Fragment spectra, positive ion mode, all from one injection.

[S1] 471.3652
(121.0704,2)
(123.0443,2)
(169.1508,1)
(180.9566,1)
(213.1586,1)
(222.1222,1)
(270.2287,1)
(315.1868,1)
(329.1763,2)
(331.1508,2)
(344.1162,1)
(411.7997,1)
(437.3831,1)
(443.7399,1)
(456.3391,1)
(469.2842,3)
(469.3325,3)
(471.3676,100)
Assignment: Low-mass fragments fit 123.0443 C7H7O2+. RT 640 s.

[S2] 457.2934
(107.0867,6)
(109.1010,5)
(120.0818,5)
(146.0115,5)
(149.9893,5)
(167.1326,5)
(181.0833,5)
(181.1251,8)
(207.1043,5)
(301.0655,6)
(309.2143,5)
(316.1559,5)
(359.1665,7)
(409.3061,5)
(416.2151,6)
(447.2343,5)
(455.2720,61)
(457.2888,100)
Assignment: Low-mass fragments fit 109.1010 C8H13+. RT 624 s.

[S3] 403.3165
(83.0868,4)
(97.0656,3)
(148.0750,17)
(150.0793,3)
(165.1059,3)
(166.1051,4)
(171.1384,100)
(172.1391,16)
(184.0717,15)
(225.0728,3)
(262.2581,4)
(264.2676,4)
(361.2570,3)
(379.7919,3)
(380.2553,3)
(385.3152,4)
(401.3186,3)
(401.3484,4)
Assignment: Formula candidates: C21H43N2O5+ (38% of fragment height). Low-mass fragments fit 171.1384 C10H19O2+. RT 616 s.

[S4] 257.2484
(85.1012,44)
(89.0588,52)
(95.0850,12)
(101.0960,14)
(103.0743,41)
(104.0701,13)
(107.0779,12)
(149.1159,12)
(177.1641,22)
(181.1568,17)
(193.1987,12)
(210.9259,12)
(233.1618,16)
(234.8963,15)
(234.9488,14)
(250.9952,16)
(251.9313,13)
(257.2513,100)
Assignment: Low-mass fragments fit 85.1012 C6H13+. RT 624 s.

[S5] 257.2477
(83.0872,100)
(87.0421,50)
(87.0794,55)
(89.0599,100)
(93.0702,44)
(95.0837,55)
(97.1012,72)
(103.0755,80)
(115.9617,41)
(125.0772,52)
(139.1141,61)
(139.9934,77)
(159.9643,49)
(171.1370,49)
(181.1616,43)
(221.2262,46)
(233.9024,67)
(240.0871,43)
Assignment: Losses from the precursor: 2 H2O to 221.2262. Low-mass fragments fit 103.0755 C5H11O2+, 97.1012 C7H13+, 89.0599 C4H9O2+. RT 622 s.

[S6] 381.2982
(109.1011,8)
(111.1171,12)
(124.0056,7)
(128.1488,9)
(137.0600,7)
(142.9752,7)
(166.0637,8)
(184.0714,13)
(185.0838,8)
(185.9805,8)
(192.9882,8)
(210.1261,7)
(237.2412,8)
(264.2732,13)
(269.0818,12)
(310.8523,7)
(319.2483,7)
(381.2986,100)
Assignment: Low-mass fragments fit 111.1171 C8H15+, 109.1011 C8H13+. RT 653 s.

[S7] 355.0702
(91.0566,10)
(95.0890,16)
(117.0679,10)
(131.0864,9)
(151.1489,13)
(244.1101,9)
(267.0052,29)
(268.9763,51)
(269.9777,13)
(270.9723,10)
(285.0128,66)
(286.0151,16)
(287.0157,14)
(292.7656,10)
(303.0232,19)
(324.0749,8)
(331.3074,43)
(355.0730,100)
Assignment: Low-mass fragments fit 151.1489 C11H19+, 131.0864 C10H11+. RT 645 s.

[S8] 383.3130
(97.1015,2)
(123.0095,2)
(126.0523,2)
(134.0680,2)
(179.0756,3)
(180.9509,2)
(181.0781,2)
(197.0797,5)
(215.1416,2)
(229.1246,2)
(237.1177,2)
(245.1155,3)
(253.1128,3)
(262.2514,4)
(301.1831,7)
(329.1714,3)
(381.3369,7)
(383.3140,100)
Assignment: Low-mass fragments fit 97.1015 C7H13+. RT 639 s.

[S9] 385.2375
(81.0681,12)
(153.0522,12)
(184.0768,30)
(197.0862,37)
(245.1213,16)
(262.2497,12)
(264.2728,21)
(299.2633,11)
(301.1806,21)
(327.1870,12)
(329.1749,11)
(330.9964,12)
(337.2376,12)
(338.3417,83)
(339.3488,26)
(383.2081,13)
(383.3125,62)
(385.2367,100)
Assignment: Losses from the precursor: C4H8 to 329.1749. RT 648 s.

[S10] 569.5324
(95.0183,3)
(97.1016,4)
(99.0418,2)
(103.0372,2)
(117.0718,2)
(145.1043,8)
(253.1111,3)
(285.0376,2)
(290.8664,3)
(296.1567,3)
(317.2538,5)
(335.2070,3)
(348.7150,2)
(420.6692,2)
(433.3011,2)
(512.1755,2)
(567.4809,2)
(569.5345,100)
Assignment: Low-mass fragments fit 97.1016 C7H13+. RT 635 s.

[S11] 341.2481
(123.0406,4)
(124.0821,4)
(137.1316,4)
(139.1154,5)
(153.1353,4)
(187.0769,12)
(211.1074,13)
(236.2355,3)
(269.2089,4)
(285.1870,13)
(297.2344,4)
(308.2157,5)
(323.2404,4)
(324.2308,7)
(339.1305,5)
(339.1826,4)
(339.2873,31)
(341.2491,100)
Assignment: Low-mass fragments fit 137.1316 C10H17+. RT 641 s.

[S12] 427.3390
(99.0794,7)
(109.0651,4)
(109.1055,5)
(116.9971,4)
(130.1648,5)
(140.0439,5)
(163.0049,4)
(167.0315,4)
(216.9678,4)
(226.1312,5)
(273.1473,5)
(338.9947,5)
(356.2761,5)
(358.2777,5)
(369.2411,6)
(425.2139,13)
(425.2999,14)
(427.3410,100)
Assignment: Low-mass fragments fit 109.0651 C7H9O+. RT 629 s.

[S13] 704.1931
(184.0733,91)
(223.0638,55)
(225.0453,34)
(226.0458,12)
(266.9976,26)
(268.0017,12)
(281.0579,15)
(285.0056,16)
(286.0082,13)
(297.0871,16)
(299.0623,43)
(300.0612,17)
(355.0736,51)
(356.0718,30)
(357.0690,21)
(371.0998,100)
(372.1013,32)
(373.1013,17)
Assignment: Likely siloxane background ion. Estimated probability 0.95. RT 658 s.

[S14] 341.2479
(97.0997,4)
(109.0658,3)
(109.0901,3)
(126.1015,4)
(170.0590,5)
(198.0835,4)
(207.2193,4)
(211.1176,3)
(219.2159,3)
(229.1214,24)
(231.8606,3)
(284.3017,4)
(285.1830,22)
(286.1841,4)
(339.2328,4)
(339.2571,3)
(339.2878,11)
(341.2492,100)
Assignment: Best ion formula, uncertain: C23H33O2+. RT 642 s.

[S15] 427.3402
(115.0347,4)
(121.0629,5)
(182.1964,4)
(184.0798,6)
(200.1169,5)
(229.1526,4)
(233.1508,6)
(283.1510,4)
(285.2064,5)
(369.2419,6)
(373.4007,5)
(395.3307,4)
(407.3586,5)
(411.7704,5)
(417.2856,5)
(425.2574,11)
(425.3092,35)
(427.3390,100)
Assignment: No confident match or formula. RT 628 s.

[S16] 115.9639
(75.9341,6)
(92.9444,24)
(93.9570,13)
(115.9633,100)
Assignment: Likely inorganic or metal-containing ion. A better scan would help confirm this. Estimated probability 0.78. RT 656 s.

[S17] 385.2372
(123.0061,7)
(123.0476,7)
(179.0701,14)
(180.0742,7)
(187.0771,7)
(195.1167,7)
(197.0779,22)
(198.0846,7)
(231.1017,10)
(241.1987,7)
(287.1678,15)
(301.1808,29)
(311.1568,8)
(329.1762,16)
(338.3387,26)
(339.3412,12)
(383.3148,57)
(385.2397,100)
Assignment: Best ion formula, uncertain: C24H33O4+. RT 647 s.

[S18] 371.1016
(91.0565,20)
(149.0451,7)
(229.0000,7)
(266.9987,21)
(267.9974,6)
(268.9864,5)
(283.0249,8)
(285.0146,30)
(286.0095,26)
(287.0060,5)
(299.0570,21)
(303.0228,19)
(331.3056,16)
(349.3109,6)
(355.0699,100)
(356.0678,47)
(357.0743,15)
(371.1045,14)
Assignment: Likely siloxane background ion. Estimated probability 0.95. RT 642 s.

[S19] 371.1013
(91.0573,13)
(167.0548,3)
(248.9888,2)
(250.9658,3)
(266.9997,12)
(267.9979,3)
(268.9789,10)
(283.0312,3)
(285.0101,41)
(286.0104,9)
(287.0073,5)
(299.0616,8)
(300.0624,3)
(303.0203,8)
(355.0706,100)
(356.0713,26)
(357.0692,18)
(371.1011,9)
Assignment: Likely siloxane background ion. Estimated probability 0.95. RT 644 s.

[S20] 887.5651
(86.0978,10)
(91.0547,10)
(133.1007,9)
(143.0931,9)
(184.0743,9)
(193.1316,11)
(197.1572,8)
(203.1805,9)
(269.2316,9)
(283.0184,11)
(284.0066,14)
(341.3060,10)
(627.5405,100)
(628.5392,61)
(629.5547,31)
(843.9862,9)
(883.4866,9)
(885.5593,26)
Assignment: Best ion formula, uncertain: C47H84O13P+. A better scan would help confirm this. RT 649 s.

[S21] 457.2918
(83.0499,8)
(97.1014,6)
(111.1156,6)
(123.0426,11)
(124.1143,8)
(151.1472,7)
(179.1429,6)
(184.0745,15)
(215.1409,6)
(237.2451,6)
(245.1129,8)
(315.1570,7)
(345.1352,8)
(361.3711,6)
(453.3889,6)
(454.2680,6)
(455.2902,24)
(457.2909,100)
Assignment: Low-mass fragments fit 97.1014 C7H13+, 83.0499 C5H7O+. RT 623 s.

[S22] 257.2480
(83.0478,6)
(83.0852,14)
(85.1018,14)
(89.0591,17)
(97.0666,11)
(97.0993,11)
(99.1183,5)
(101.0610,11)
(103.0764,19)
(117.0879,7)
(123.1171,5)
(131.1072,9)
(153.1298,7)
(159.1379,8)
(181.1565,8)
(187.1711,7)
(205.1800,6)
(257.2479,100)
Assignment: Ion formula C16H33O2+; adduct and structure open. RT 634 s.

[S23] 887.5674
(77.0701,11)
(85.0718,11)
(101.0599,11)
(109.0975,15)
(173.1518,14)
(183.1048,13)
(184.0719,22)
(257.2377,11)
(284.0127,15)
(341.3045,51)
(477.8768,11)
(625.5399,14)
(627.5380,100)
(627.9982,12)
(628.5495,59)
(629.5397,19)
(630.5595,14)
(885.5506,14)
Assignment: Best ion formula, uncertain: C47H84O13P+. A better scan would help confirm this. Estimated probability 0.73. RT 655 s.
Annotated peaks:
  101.0599 C5H9O2+
  341.3045 C21H41O3+
  625.5399 C38H73O6+
  627.5380 C41H71O4+
  630.5595 C41H74O4+•

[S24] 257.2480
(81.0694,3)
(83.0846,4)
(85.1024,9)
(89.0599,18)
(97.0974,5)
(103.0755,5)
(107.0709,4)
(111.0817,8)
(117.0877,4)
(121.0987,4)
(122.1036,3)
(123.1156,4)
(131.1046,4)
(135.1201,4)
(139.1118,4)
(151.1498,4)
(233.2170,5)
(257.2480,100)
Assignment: Ion formula C16H33O2+; adduct and structure open. RT 636 s.

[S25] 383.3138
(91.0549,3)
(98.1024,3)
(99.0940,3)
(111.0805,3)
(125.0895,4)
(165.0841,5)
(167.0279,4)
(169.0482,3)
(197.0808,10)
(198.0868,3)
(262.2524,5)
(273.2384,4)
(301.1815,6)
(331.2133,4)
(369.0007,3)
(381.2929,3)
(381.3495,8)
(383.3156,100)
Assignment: Low-mass fragments fit 111.0805 C7H11O+, 91.0549 C7H7+. RT 638 s.

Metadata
Mass spectrometer: maXis 4G
Sample metadata: run type: blank
Dataset: Nobel twin study blood plasma
